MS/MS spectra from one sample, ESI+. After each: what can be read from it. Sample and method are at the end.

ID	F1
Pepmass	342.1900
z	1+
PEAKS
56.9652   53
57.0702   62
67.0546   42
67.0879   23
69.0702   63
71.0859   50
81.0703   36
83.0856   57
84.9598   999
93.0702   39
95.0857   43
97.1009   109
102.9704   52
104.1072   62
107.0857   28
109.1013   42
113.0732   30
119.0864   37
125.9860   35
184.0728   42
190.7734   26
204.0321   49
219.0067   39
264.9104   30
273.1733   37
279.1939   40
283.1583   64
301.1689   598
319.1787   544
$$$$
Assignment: Low-mass fragments fit 104.1072 C5H14NO+, 97.1009 C7H13+, 83.0856 C6H11+, 71.0859 C5H11+, 69.0702 C5H9+, 57.0702 C4H9+. Formula: undetermined. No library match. It comes off at 6.0 min.

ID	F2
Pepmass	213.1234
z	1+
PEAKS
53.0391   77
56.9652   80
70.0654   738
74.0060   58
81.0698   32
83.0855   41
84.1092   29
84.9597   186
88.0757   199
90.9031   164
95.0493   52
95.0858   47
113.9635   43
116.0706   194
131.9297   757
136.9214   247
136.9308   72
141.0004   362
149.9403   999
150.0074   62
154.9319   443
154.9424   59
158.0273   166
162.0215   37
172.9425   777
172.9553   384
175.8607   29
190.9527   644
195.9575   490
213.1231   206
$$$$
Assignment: Tentative composition C10H17N2O3+. The call may need more than this one scan. Much of the strong signal is not assigned to this ion. It comes off at 1.6 min.

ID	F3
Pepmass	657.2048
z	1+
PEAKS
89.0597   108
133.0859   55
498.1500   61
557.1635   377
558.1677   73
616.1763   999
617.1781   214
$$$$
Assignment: Low-mass fragments fit 133.0859 C6H13O3+, 89.0597 C4H9O2+. Formula: undetermined. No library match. It comes off at 5.5 min.

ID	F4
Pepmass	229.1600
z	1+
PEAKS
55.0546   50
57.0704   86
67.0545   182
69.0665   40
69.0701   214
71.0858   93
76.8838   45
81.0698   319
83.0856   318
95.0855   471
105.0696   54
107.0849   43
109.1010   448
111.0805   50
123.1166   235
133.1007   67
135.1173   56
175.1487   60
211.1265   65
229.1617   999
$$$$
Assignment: Tentative composition C13H23O3+. What was isolated is the M+2 isotope of that ion. It comes off at 5.1 min.

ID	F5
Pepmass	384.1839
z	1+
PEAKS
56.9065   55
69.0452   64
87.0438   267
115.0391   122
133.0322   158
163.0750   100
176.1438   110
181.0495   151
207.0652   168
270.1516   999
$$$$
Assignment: Formula candidates: C19H30NO5S+ 0.84. The first would be C19H29NO5S as [M+H]+. Assuming C19H30NO5S+: fragment formulas: 270.1516 C14H24NO2S+, 207.0652 C11H11O4+, 181.0495 C9H9O4+, 176.1438 C12H18N+, 163.0750 C10H11O2+, 133.0322 C5H9O2S+, 115.0391 C5H7O3+, 87.0438 C4H7O2+. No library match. It comes off at 5.4 min.

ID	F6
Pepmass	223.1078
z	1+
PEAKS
72.9374   43
113.9635   63
120.0807   999 [C8H10N+ (C3H5NO3 lost)]
121.0841   21
141.9584   99
153.9592   76
155.9746   174
159.9691   71
166.0863   524 [C9H12NO2+ (C2H3NO lost)]
176.9807   61
177.1026   146 [C10H13N2O+ (CH2O2 lost)]
177.9565   115
178.9908   40
199.9968   45
200.9719   161
$$$$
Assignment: [M+H]+ of C11H14N2O3; probably Glycyl-phenylalanine, NCC(=O)NC(Cc1ccccc1)C(=O)O or a near isomer. It comes off at 0.9 min.
Structure candidates for C11H14N2O3 [M+H]+, most likely first: Glycyl-phenylalanine, NCC(=O)NC(Cc1ccccc1)C(=O)O (0.87); something else (0.13)

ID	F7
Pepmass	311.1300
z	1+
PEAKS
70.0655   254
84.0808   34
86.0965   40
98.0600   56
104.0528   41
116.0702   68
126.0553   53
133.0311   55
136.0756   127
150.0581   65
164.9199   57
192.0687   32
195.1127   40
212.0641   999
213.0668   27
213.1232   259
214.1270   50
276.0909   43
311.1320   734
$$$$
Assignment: Low-mass fragments fit 98.0600 C5H8NO+, 70.0655 C4H8N+. Often a marker: 70.0655 (proline immonium); isomers are possible. Formula: undetermined. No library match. It comes off at 0.4 min.

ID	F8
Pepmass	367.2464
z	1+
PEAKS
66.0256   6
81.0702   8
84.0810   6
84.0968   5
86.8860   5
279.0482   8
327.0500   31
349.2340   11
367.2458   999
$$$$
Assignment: Low-mass fragments fit 84.0810 C5H10N+, 81.0702 C6H9+. Often a marker: 84.0810 (lysine or pipecolate immonium); isomers are possible. Formula: undetermined. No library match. It comes off at 6.0 min.

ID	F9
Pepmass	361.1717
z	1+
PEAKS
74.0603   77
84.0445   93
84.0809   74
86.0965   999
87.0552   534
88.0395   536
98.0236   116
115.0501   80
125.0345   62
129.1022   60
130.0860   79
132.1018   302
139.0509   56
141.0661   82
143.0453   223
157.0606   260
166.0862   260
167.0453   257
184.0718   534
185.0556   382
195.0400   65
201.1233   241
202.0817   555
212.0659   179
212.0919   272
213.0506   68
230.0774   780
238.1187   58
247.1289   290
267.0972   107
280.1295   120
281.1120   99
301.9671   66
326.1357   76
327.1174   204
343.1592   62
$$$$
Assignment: Low-mass fragments fit 157.0606 C6H9N2O3+, 143.0453 C5H7N2O3+, 141.0661 C6H9N2O2+, 132.1018 C6H14NO2+, 130.0860 C6H12NO2+, 129.1022 C6H13N2O+, 125.0345 C5H5N2O2+, 115.0501 C4H7N2O2+, 98.0236 C4H4NO2+, 88.0395 C3H6NO2+, 87.0552 C3H7N2O+, 86.0965 C5H12N+, 84.0809 C5H10N+, 84.0445 C4H6NO+, 74.0603 C3H8NO+. Formula: undetermined. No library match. It comes off at 0.6 min.

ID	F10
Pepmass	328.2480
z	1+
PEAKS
79.0544   72 [C6H7+]
81.0701   95 [C6H9+]
83.0856   87 [C6H11+]
85.0647   121 [C5H9O+]
93.0697   62 [C7H9+]
95.0490   999 [C6H7O+]
95.0854   87 [C7H11+]
107.0851   87 [C8H11+]
109.0644   92 [C7H9O+]
135.1174   66 [C10H15+ (C8H19NO4 lost)]
222.8987   138
235.1700   122 [C15H23O2+ (C3H11NO2 lost)]
240.9105   392
245.9162   79
264.8727   286
270.3171   60
282.8849   85
293.2114   504 [C18H29O3+ (H2O + NH3 lost)]
$$$$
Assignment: Tentative composition C18H34NO4+. It comes off at 5.1 min.

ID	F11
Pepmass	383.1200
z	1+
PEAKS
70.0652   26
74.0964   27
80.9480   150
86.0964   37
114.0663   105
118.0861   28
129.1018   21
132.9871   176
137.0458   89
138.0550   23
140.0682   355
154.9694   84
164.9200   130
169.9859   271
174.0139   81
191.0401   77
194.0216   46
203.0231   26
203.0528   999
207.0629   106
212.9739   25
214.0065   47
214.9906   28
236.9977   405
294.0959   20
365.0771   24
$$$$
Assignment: Low-mass fragments fit 137.0458 C5H5N4O+, 114.0663 C4H8N3O+. Formula: undetermined. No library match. It comes off at 0.3 min.

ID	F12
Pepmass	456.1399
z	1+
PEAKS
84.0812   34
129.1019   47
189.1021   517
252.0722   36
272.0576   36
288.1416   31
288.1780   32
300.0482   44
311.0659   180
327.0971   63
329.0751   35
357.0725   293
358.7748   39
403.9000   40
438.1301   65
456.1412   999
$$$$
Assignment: Neutral losses: H2O to 438.1301, C5H7NO3 to 327.0971. Low-mass fragments fit 84.0812 C5H10N+. Formula candidates: C23H26N3O3S2+ 0.18. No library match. It comes off at 0.4 min.

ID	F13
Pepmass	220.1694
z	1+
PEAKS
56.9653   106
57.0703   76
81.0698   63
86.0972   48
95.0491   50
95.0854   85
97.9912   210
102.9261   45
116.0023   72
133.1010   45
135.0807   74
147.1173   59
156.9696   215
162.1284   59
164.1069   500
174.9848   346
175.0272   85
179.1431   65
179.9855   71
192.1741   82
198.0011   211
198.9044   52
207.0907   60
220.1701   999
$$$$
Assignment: Tentative composition C14H22NO+. It comes off at 4.5 min.

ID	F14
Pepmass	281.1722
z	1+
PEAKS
57.0703   41 [C4H9+]
67.0546   57 [C5H7+]
81.0700   151 [C6H9+]
84.9595   31
93.0700   25 [C7H9+ (C7H17NaO4 lost)]
95.0492   24 [C6H7O+ (C8H19NaO3 lost)]
95.0854   115 [C7H11+ (C7H15NaO4 lost)]
97.0650   52 [C6H9O+ (C8H17NaO3 lost)]
101.0598   27 [C5H9O2+ (C9H17NaO2 lost)]
105.0700   39 [C8H9+ (C6H17NaO4 lost)]
107.0851   24 [C8H11+ (C6H15NaO4 lost)]
109.0646   33 [C7H9O+ (C7H17NaO3 lost)]
109.1015   37 [C8H13+ (C6H13NaO4 lost)]
117.0691   28 [C9H9+ (C5H17NaO4 lost)]
119.0855   30 [C9H11+ (C5H15NaO4 lost)]
133.1014   37 [C10H13+ (C4H13NaO4 lost)]
135.0798   29 [C9H11O+ (C5H15NaO3 lost)]
141.0917   33 [C8H13O2+ (C6H13NaO2 lost)]
147.0800   27 [C10H11O+ (C4H15NaO3 lost)]
147.1163   35 [C11H15+ (C3H11NaO4 lost)]
149.0950   38
205.1584   27 [C14H21O+ (H5NaO3 lost)]
234.9609   32
239.1462   31
258.0790   60
281.1718   999 [precursor]
$$$$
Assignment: Tentative composition C14H26NaO4+. This ion alone may not settle the call. It comes off at 4.7 min.

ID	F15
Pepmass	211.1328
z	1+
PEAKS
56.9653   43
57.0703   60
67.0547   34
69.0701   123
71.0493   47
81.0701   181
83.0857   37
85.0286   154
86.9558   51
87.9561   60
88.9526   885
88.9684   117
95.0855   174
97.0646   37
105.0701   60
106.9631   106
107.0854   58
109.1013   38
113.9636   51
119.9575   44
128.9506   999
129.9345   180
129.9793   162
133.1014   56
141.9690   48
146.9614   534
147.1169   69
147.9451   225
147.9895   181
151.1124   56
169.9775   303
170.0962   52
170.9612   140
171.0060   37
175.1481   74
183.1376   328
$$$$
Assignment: Tentative composition C12H19O3+. Much of the strong signal is not assigned to this ion. It comes off at 5.1 min.

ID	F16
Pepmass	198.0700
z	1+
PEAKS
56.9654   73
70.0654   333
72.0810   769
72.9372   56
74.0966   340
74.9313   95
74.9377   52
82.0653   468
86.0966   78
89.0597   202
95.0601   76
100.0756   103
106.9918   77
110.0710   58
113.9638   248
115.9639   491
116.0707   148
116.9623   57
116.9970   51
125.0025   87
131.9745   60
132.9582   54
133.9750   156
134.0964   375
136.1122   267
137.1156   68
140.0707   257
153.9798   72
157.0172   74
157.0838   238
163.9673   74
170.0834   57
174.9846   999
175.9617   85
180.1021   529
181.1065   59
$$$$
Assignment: Low-mass fragments fit 110.0710 C5H8N3+, 95.0601 C5H7N2+, 86.0966 C5H12N+, 82.0653 C5H8N+, 72.0810 C4H10N+, 70.0654 C4H8N+. Often a marker: 70.0654 (proline immonium); isomers are possible. Formula: undetermined. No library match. It comes off at 0.5 min.

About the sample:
Organism: Mus musculus
Acquired on: Q Exactive
This injection: strain: C57BL/6N; material: serum; treatment: control (no sleep deprivation); extract: methanol-water (4:1); health: healthy; method: C18 reverse phase, positive mode, Q Exactive
Title: ONR Primary - plasma
